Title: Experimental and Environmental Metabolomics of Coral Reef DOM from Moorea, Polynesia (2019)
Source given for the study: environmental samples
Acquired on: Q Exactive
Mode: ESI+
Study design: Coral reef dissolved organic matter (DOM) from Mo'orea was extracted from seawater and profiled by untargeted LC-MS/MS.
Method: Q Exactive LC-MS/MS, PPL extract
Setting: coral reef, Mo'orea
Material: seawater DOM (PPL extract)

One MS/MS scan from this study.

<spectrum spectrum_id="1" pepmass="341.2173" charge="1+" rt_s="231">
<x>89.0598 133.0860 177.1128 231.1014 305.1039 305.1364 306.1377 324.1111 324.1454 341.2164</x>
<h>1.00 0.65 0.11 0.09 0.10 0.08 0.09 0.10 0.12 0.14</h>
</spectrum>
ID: Ion formula probably C15H33O8+. (p = 0.56).
Assigned peaks: 89.0598 C4H9O2+; 133.0860 C6H13O3+; 177.1128 C8H17O4+; 341.2164 C15H33O8+ (precursor)
